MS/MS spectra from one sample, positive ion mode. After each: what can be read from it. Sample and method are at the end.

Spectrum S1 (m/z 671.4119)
86.097 (5, C5H12N+), 120.079 (12), 126.057 (5), 181.098 (5, C9H13N2O2+), 185.070 (4), 217.138 (5), 229.157 (11), 245.125 (18, C9H17N4O4+), 263.137 (7), 279.168 (10), 341.175 (7), 342.186 (5, C24H24NO+), 376.226 (5, C25H30NO2+), 473.276 (100, C25H37N4O5+), 474.275 (18), 475.275 (7), 655.312 (4), 671.417 (9, C35H55N6O7+ (precursor))
Best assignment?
C35H55N6O7+; most likely C35H54N6O7 as [M+H]+. No structure assigned. It comes off at 2.9 min.
Ranked candidates for C35H54N6O7 [M+H]+: CC(C)CC(NC(=O)C(Cc1ccccc1)NC(=O)C1CCCN1C(=O)C1CCCN1C(=O)C(NC(=O)C(N)C(C)C)C(C)C)C(=O)O, p=20%; other, p=80%

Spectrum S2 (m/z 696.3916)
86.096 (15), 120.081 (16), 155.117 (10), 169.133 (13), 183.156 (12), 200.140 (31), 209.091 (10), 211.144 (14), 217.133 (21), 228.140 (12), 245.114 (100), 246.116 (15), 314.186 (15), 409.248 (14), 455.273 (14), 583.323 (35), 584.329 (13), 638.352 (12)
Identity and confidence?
Tentative composition C36H58NO12+. This spectrum alone may not be enough to confirm it. Much of the strong signal is not assigned to this ion. It comes off at 2.9 min.

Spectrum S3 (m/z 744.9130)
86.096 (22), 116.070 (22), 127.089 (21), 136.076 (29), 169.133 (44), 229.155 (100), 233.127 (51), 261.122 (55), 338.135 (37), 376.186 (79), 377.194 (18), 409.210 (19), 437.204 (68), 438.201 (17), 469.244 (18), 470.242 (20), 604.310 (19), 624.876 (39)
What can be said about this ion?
Low-mass fragments fit 136.076 C8H10NO+, 116.070 C5H10NO2+, 86.096 C5H12N+. Possible markers: 136.076 (tyrosine immonium), 86.096 (leucine or isoleucine immonium). No formula scored well. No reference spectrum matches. It comes off at 2.9 min.

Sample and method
Organism listed for the study: Homo sapiens
Instrument: maXis
Study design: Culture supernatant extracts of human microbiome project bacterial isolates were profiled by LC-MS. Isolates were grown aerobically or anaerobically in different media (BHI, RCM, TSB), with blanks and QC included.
Setting: aerobic
Strain: Staphylococcus epidermidis NIHLM015
Material: culture supernatant
Medium: brain heart infusion broth
Extract: SPE, 100% methanol elution
Method: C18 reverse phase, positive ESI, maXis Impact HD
Project: HMP cultures full set
Accession: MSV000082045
